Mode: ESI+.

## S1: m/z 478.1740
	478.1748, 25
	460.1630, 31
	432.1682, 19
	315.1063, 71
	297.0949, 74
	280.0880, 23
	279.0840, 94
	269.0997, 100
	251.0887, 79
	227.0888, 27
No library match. No formula scored well. Neutral losses: H2O to 460.1630, CH2O2 to 432.1682. RT = 4.3 min

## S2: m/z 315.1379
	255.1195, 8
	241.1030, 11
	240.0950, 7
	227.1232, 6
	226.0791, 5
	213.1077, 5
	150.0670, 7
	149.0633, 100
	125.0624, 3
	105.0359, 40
Best ion formula, uncertain: C17H19N2O4+. A better scan would help confirm this. Some main peaks are unassigned, so the spectrum may be mixed. RT = 4.3 min

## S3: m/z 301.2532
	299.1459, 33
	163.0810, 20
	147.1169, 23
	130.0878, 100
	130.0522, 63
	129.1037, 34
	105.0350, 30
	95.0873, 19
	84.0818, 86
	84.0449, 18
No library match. No formula scored well. Low-mass fragments fit 95.0873 C7H11+, 84.0818 C5H10N+. Often a marker: 84.0818 (lysine or pipecolate immonium); isomers are possible. RT = 4.4 min

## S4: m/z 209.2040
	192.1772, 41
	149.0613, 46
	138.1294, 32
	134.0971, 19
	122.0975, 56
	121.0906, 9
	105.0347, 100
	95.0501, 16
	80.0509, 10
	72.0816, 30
Best ion formula, uncertain: C13H25N2+. A better scan would help confirm this. Some main peaks are unassigned, so the spectrum may be mixed. RT = 4.5 min

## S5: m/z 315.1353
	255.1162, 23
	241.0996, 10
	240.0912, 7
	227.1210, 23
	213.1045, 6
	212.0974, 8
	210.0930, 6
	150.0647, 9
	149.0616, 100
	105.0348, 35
Ion C17H19N2O4+, likely [M+H]+ of C17H18N2O4; structure open. RT = 4.5 min.
Assigned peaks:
255.1162 C15H15N2O2+
241.0996 C14H13N2O2+
227.1210 C14H15N2O+
213.1045 C13H13N2O+
210.0930 C14H12NO+
149.0616 C9H9O2+
105.0348 C7H5O+

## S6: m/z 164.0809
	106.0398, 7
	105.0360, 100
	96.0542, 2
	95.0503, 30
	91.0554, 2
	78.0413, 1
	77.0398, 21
Best ion formula, uncertain: C10H11O2+. What was isolated is the M+1 isotope of that ion. RT = 4.5 min

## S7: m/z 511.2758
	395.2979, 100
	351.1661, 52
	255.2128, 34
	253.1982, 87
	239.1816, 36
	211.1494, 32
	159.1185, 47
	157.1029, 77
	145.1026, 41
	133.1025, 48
Best ion formula, uncertain: C27H43O7S+. A better scan would help confirm this. RT = 4.5 min.
Assigned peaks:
395.2979 C24H43O2S+
351.1661 C19H27O4S+
211.1494 C16H19+
159.1185 C12H15+
157.1029 C12H13+
145.1026 C11H13+
133.1025 C10H13+

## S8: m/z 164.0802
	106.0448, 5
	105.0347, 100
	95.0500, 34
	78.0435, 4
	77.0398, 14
Ion C10H11O2+, likely [M+H]+ of C10H10O2; structure open. What was isolated is the M+1 isotope of that ion. RT = 4.5 min

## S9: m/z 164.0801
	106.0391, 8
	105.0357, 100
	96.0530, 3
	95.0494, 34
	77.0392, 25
Ion C10H11O2+, likely [M+H]+ of C10H10O2; structure open. What was isolated is the M+1 isotope of that ion. RT = 4.6 min

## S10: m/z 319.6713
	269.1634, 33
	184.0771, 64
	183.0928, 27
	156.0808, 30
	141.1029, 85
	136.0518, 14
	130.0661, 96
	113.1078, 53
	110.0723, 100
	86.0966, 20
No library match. No formula scored well. Low-mass fragments fit 113.1078 C6H13N2+, 86.0966 C5H12N+. Often a marker: 86.0966 (leucine or isoleucine immonium); isomers are possible. RT = 4.6 min

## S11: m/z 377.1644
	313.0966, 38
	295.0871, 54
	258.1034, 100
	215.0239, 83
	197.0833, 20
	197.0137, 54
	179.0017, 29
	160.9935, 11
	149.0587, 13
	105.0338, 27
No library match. Tentative formulas, best first: C18H25N4O3S+ (90% of fragment height). RT = 4.7 min

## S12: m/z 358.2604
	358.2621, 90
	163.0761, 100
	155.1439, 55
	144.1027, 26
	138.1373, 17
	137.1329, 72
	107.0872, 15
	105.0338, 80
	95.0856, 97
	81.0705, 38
Ion C19H36NO5+, likely [M+H]+ of C19H35NO5; structure open. RT = 4.7 min.
Assigned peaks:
358.2621 precursor
163.0761 C10H11O2+
155.1439 C10H19O+
144.1027 C7H14NO2+
137.1329 C10H17+
107.0872 C8H11+
105.0338 C7H5O+
95.0856 C7H11+
81.0705 C6H9+

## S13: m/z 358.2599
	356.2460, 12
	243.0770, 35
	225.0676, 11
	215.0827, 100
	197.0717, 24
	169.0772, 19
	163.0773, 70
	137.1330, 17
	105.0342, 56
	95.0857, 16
The ion is C19H36NO5+. A better scan would help confirm this. RT = 4.8 min

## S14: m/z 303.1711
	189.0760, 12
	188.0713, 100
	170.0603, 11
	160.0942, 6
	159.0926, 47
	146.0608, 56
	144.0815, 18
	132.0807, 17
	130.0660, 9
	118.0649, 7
Ion C17H23N2O3+, likely [M+H]+ of C17H22N2O3; structure open. Likely class: Carboxylic acids and derivatives. RT = 4.8 min.
Assigned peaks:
188.0713 C11H10NO2+
170.0603 C11H8NO+
159.0926 C10H11N2+
146.0608 C9H8NO+
144.0815 C10H10N+
132.0807 C9H10N+
130.0660 C9H8N+
118.0649 C8H8N+
Structure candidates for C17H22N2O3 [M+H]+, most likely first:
2-(hexanoylamino)-3-(1H-indol-3-yl)propanoic acid, CCCCCC(=O)NC(Cc1c[nH]c2ccccc12)C(=O)O (in silico), p=9%
3-(1H-indol-3-yl)-2-(3-methylpentanoylamino)propanoic acid, CCC(C)CC(=O)NC(Cc1c[nH]c2ccccc12)C(=O)O, p=8%
CC(C)C(C)C(=O)NC(Cc1c[nH]c2ccccc12)C(=O)O, p=7%
other, p=76%

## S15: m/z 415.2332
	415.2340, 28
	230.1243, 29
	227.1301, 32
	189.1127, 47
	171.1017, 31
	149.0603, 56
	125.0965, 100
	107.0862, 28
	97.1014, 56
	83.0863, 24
The ion is C21H35O8+. A better scan would help confirm this. RT = 4.8 min.
Assigned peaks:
415.2340 precursor
227.1301 C12H19O4+
189.1127 C9H17O4+
171.1017 C9H15O3+
149.0603 C9H9O2+
125.0965 C8H13O+
107.0862 C8H11+
97.1014 C7H13+
83.0863 C6H11+

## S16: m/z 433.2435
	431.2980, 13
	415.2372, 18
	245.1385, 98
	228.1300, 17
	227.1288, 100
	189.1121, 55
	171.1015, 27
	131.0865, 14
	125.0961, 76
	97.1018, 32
Best ion formula, uncertain: C21H37O9+. RT = 4.8 min.
Assigned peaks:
415.2372 C21H35O8+
245.1385 C12H21O5+
227.1288 C12H19O4+
189.1121 C9H17O4+
171.1015 C9H15O3+
131.0865 C10H11+
125.0961 C8H13O+
97.1018 C7H13+

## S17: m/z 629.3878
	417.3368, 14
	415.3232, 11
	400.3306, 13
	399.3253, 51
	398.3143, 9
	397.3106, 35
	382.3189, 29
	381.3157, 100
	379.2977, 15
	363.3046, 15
Ion C33H57O11+, likely [M+H]+ of C33H56O11; structure open. Some main peaks are unassigned, so the spectrum may be mixed. RT = 4.9 min

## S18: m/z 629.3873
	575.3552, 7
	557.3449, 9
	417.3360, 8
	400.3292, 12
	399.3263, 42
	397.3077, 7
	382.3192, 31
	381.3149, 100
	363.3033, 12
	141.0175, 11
Ion C33H57O11+, likely [M+H]+ of C33H56O11; structure open. Some main peaks are unassigned, so the spectrum may be mixed. RT = 5.0 min

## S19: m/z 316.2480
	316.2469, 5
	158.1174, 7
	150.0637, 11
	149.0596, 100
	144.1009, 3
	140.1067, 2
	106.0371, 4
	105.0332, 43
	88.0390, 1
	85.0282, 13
Best ion formula, uncertain: C17H34NO4+. RT = 5.0 min.
Assigned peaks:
316.2469 precursor
158.1174 C8H16NO2+
149.0596 C9H9O2+
105.0332 C7H5O+
85.0282 C4H5O2+

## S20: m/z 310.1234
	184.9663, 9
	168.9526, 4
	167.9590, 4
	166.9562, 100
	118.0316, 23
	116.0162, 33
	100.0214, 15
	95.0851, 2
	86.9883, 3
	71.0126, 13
Best ion formula, uncertain: C12H25NO4PS+. RT = 5.0 min.
Assigned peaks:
166.9562 C3H4O4PS+
118.0316 C4H8NOS+
116.0162 C4H6NOS+
100.0214 C4H6NS+
Structure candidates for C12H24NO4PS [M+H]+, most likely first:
CCCCOP(=O)(OCCCC)SC=CC(=O)NC (in silico), p=13%
other, p=87%

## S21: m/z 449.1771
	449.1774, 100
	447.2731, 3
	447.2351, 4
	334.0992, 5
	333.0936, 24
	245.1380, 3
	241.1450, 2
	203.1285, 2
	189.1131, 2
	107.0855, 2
Best ion formula, uncertain: C21H30NaO9+. A better scan would help confirm this. RT = 5.1 min.
Assigned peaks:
449.1774 precursor
333.0936 C15H18NaO7+
203.1285 C10H19O4+
189.1131 C9H17O4+

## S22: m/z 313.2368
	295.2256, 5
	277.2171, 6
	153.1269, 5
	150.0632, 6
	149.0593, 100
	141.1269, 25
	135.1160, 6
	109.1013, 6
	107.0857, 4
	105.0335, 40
The ion is C18H33O4+. A better scan would help confirm this. RT = 5.1 min.
Assigned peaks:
295.2256 C18H31O3+
277.2171 C18H29O2+
153.1269 C10H17O+
149.0593 C9H9O2+
141.1269 C9H17O+
135.1160 C10H15+
109.1013 C8H13+
107.0857 C8H11+
105.0335 C7H5O+

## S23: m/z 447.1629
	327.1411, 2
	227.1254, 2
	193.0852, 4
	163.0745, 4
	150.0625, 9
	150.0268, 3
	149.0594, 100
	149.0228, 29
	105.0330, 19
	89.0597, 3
Ion C23H27O9+, likely [M+H]+ of C23H26O9; structure open. Likely class: Benzene and substituted derivatives. RT = 5.1 min.
Assigned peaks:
163.0745 C10H11O2+
149.0594 C9H9O2+
149.0228 C8H5O3+
105.0330 C7H5O+
Structure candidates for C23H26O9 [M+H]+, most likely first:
O=C(OCCOCCOCCOCCOC(=O)c1ccccc1C(=O)O)c1ccccc1 (in silico), p=13%
O=C(OCCOCCOC(=O)c1ccccc1C(=O)OCCOCCO)c1ccccc1 (in silico), p=6%
other, p=81%

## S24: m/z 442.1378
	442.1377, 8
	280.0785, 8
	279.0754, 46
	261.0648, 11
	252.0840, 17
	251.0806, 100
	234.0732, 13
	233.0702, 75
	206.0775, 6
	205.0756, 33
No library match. Tentative formulas, best first: C19H24NO11+ (95% of fragment height). RT = 5.2 min

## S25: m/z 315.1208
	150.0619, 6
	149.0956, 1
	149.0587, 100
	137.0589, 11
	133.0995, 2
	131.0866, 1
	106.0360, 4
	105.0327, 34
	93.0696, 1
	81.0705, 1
[M+H]+ of C18H18O5, probably Diethylene glycol dibenzoate, O=C(OCCOCCOC(=O)c1ccccc1)c1ccccc1. A better scan would help confirm this. RT = 5.3 min.
Assigned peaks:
149.0587 C9H9O2+
137.0589 C8H9O2+
105.0327 C7H5O+ benzoyl
Structure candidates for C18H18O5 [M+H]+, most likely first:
Diethylene glycol dibenzoate, O=C(OCCOCCOC(=O)c1ccccc1)c1ccccc1, p=78%
other, p=22%

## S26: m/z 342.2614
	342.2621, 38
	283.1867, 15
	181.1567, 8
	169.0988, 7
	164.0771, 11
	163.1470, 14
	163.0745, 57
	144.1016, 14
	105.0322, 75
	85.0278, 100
Best ion formula, uncertain: C19H36NO4+. Likely class: Fatty Acyls. RT = 5.3 min.
Assigned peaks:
342.2621 precursor
163.1470 C12H19+
163.0745 C10H11O2+
144.1016 C7H14NO2+
105.0322 C7H5O+
85.0278 C4H5O2+

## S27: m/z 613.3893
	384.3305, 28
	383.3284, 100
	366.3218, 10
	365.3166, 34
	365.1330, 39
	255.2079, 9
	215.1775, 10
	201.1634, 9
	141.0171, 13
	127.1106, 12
Best ion formula, uncertain: C33H57O10+. RT = 5.4 min.
Assigned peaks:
383.3284 C27H43O+
201.1634 C15H21+
141.0171 C6H5O4+
127.1106 C8H15O+

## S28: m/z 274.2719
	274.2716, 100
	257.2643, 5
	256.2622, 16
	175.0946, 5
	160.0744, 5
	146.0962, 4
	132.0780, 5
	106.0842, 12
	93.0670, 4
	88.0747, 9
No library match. No formula scored well. Neutral losses: H2O to 256.2622. Low-mass fragments fit 88.0747 C4H10NO+. RT = 5.4 min

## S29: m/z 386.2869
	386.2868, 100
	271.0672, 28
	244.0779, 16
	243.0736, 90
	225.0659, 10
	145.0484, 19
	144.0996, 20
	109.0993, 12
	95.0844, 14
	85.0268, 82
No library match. No formula scored well. RT = 5.4 min

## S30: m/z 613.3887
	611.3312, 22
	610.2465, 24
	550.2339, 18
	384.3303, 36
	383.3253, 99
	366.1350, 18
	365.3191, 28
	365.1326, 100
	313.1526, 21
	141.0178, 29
Best ion formula, uncertain: C33H57O10+. A better scan would help confirm this. Some main peaks are unassigned, so the spectrum may be mixed. RT = 5.4 min

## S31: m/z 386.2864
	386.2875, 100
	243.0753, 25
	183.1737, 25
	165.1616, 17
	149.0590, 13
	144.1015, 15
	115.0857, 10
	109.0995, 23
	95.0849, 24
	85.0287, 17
Best ion formula, uncertain: C21H40NO5+. A better scan would help confirm this. RT = 5.4 min

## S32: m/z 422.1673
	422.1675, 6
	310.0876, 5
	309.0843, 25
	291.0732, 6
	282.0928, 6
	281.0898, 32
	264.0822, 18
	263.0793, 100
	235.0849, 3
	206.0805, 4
Ion C23H24N3O5+, likely [M+H]+ of C23H23N3O5; structure open. A better scan would help confirm this. RT = 5.4 min.
Structure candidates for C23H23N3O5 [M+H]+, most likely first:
CC(C)CC(NC(=O)c1cc2c([nH]c3ccccc32)c(-c2ccc(CO)o2)n1)C(=O)O (in silico), p=9%
CCC(C)C(NC(=O)c1cc2c([nH]c3ccccc32)c(-c2ccc(CO)o2)n1)C(=O)O (in silico), p=7%
other, p=84%

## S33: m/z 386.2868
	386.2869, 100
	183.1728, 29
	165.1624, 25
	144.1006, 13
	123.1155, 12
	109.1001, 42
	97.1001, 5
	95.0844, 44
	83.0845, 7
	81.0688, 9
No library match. No formula scored well. Low-mass fragments fit 97.1001 C7H13+, 83.0845 C6H11+. RT = 5.4 min

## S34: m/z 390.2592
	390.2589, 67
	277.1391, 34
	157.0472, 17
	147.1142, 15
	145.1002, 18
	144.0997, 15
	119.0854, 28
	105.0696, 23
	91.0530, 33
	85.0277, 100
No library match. Tentative formulas, best first: C18H36N3O6+ (85% of fragment height). RT = 5.5 min

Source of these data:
Sample origin: Homo sapiens
Instrument: maXis
Study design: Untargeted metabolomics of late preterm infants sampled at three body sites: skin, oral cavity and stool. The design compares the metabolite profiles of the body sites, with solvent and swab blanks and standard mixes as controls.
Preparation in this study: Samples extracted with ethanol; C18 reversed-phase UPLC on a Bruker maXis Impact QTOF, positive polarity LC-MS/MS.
Sample: method: C18 RP-UPLC maXis Impact positive mode; clinical group: healthy late preterm infant; material: feces
Keywords: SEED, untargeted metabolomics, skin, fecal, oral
